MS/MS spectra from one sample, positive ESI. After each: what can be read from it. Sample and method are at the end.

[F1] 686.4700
120.9661 Th, 999
164.0090 Th, 847 = C2H8NNaO4P+
523.4753 Th, 383 = C33H63O4+
643.4338 Th, 204 = C33H65NaO8P+ (loss of C2H5N)
545.4545 Th, 145 = C33H62NaO4+
95.0856 Th, 143 = C7H11+
507.1851 Th, 107
514.3198 Th, 96
100.9770 Th, 87
75.0070 Th, 81 = C2H3O3+
76.9321 Th, 76
Annotation?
Ion formula C35H70NNaO8P+; adduct and structure open. Likely class: Glycerophospholipids. It comes off at 6.1 min.

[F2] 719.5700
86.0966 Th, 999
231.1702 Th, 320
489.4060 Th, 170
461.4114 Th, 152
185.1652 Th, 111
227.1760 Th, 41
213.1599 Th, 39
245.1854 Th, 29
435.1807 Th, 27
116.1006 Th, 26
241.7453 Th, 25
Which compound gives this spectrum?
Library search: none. Formula candidates: C39H80N2O7P+ (87% of fragment height). If right, neutral C39H79N2O7P, [M+H]+. Under C39H80N2O7P+: main product ions: 489.4060 C28H58O4P+, 461.4114 C27H58O3P+, 231.1702 C11H23N2O3+, 227.1760 C12H23N2O2+, 185.1652 C10H21N2O+, 86.0966 C5H12N+. It comes off at 6.2 min.

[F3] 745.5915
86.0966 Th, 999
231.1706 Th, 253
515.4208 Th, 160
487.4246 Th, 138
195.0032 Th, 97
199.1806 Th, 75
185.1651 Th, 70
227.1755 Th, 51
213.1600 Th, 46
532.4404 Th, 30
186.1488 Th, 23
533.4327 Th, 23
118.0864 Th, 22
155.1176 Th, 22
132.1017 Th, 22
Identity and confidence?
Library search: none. Formula candidates: C41H81N2O9+ (93% of fragment height). Fragments with one fitting formula: 86.0966 C5H12N+. Possible markers: 86.0966 (leucine or isoleucine immonium). It comes off at 6.2 min.

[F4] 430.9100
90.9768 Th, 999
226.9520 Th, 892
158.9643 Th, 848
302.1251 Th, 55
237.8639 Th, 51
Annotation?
Reads as inorganic or metal-containing ion. It comes off at 6.3 min.

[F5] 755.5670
755.5670 Th, 999 = precursor
656.4976 Th, 166
543.4152 Th, 144
497.4102 Th, 59
430.3300 Th, 56
642.4865 Th, 52
725.5544 Th, 43 = C41H74N4NaO5+ (loss of CH2O)
626.4872 Th, 35
610.4916 Th, 33 = C36H65N3NaO3+
612.4721 Th, 13
279.1685 Th, 12 = C13H24N2NaO3+
513.3992 Th, 10
154.0844 Th, 10 = C6H13NNaO2+
307.1595 Th, 7 = C9H24N4NaO6+
529.3953 Th, 7
553.1338 Th, 7
250.0685 Th, 6
87.9101 Th, 6
98.9277 Th, 6
Best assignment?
C42H76N4NaO6+; most likely C42H76N4O6 as [M+Na]+. No structure assigned. Another ion of the same compound would help confirm this. It comes off at 6.3 min.

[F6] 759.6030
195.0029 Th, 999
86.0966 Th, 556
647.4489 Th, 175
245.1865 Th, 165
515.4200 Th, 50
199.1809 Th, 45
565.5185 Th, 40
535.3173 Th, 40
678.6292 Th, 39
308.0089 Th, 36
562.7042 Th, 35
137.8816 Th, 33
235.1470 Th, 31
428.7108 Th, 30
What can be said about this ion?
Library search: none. Formula candidates: C42H84N2O7P+ (74% of fragment height). Fragments with one fitting formula: 86.0966 C5H12N+. Possible markers: 86.0966 (leucine or isoleucine immonium). It comes off at 6.3 min.

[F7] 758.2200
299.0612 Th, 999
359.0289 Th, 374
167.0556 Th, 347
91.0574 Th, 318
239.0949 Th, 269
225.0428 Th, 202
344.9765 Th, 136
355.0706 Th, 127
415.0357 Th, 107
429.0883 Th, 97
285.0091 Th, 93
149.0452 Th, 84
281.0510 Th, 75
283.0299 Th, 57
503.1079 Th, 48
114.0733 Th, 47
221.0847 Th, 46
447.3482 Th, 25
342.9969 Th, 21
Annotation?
Reads as siloxane background ion. It comes off at 6.5 min.

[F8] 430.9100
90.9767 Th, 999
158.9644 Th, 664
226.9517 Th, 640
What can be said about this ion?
Reads as inorganic or metal-containing ion. It comes off at 6.5 min.

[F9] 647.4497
647.4506 Th, 999 = precursor
535.3249 Th, 146 = C28H48NaO8+
211.0606 Th, 106 = C10H11O5+
587.4289 Th, 70 = C34H60NaO6+ (loss of C2H4O2)
475.3043 Th, 69 = C26H44NaO6+
423.1984 Th, 39 = C20H32NaO8+
193.0500 Th, 27 = C10H9O4+
363.1792 Th, 25 = C18H28NaO6+
474.2955 Th, 21 = C26H43NaO6+•
165.0547 Th, 7 = C9H9O3+
188.2421 Th, 5
407.3483 Th, 5
121.0651 Th, 5
Which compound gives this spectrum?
C36H64NaO8+; most likely C36H64O8 as [M+Na]+. No structure assigned. Likely class: Carboxylic acids and derivatives. It comes off at 6.6 min.

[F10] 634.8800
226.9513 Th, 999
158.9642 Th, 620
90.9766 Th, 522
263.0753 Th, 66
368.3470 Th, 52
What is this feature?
Reads as inorganic or metal-containing ion. It comes off at 6.6 min.

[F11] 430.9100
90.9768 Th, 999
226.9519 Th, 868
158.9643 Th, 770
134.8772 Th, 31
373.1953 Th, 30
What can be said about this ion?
Reads as inorganic or metal-containing ion. It comes off at 6.6 min.

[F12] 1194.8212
219.1747 Th, 999 = C15H23O+
563.2283 Th, 732
163.1119 Th, 368 = C11H15O+
619.2904 Th, 333
675.3541 Th, 288 = C40H51O9+
731.4177 Th, 233 = C44H59O9+
729.2917 Th, 187 = C41H45O12+
107.0493 Th, 179 = C7H7O+ hydroxybenzyl
415.1757 Th, 141 = C23H27O7+
205.1228 Th, 115 = C13H17O2+
149.0600 Th, 92 = C9H9O2+
83.0494 Th, 74 = C5H7O+
787.4832 Th, 69
785.3608 Th, 52
471.2381 Th, 49 = C27H35O7+
711.2781 Th, 47
899.5958 Th, 41
843.5411 Th, 36
203.1430 Th, 34
261.1847 Th, 29
447.3459 Th, 29
Annotation?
[M+NH4]+ of C73H108O12, probably Antioxidant 1010, CC(C)(C)c1cc(CCC(=O)OCC(COC(=O)CCc2cc(C(C)(C)C)c(O)c(C(C)(C)C)c2)(COC(=O)CCc2cc(C(C)(C)C)c(O)c(C(C)(C)C)c2)COC(=O)CCc2cc(C(C)(C)C)c(O)c(C(C)(C)C)c2)cc(C(C)(C)C)c1O. It comes off at 6.7 min.
Possible structures for C73H108O12 [M+NH4]+ (probability): Antioxidant 1010, CC(C)(C)c1cc(CCC(=O)OCC(COC(=O)CCc2cc(C(C)(C)C)c(O)c(C(C)(C)C)c2)(COC(=O)CCc2cc(C(C)(C)C)c(O)c(C(C)(C)C)c2)COC(=O)CCc2cc(C(C)(C)C)c(O)c(C(C)(C)C)c2)cc(C(C)(C)C)c1O: 0.85 | none of these: 0.15

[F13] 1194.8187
219.1747 Th, 999 = C15H23O+
563.2288 Th, 608
163.1118 Th, 372 = C11H15O+
619.2897 Th, 322
731.4171 Th, 322 = C44H59O9+
675.3534 Th, 305 = C40H51O9+
729.2904 Th, 243 = C41H45O12+
107.0493 Th, 183 = C7H7O+ hydroxybenzyl
149.0598 Th, 113 = C9H9O2+
415.1757 Th, 106 = C23H27O7+
203.1427 Th, 86 = C14H19O+
205.1224 Th, 85 = C13H17O2+
259.1692 Th, 81 = C17H23O2+
83.0494 Th, 75 = C5H7O+
787.4738 Th, 71
785.3493 Th, 68
843.5396 Th, 57 = C52H75O9+
260.1715 Th, 29
471.2398 Th, 28
Annotation?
[M+NH4]+ of C73H108O12, probably Antioxidant 1010, CC(C)(C)c1cc(CCC(=O)OCC(COC(=O)CCc2cc(C(C)(C)C)c(O)c(C(C)(C)C)c2)(COC(=O)CCc2cc(C(C)(C)C)c(O)c(C(C)(C)C)c2)COC(=O)CCc2cc(C(C)(C)C)c(O)c(C(C)(C)C)c2)cc(C(C)(C)C)c1O. It comes off at 6.7 min.
Possible structures for C73H108O12 [M+NH4]+ (probability): Antioxidant 1010, CC(C)(C)c1cc(CCC(=O)OCC(COC(=O)CCc2cc(C(C)(C)C)c(O)c(C(C)(C)C)c2)(COC(=O)CCc2cc(C(C)(C)C)c(O)c(C(C)(C)C)c2)COC(=O)CCc2cc(C(C)(C)C)c(O)c(C(C)(C)C)c2)cc(C(C)(C)C)c1O: 0.85 | none of these: 0.15

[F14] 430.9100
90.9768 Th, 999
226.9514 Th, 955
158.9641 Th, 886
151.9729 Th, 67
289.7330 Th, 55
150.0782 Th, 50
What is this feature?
Reads as inorganic or metal-containing ion. It comes off at 6.7 min.

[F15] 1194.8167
259.1696 Th, 999 = C17H23O2+
260.1732 Th, 477
219.1739 Th, 300 = C15H23O+
563.2284 Th, 190
163.1117 Th, 140 = C11H15O+
261.1762 Th, 140
729.2969 Th, 73
731.4105 Th, 71
203.1064 Th, 64 = C13H15O2+
665.8785 Th, 53
619.2939 Th, 51
204.1088 Th, 49
647.0624 Th, 42
443.0610 Th, 41 = C21H15O11+
429.2666 Th, 39
91.9255 Th, 36
77.0033 Th, 36
119.0829 Th, 34
82.9273 Th, 33
What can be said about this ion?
[M+NH4]+ of C73H108O12, probably Antioxidant 1010, CC(C)(C)c1cc(CCC(=O)OCC(COC(=O)CCc2cc(C(C)(C)C)c(O)c(C(C)(C)C)c2)(COC(=O)CCc2cc(C(C)(C)C)c(O)c(C(C)(C)C)c2)COC(=O)CCc2cc(C(C)(C)C)c(O)c(C(C)(C)C)c2)cc(C(C)(C)C)c1O. Another ion of the same compound would help confirm this. It comes off at 6.8 min.

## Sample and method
Organism or sample type: Bacillus subtilis
Acquired on: Q Exactive
Medium: LB
Data set: Bacilus subtilis fungus interaction II
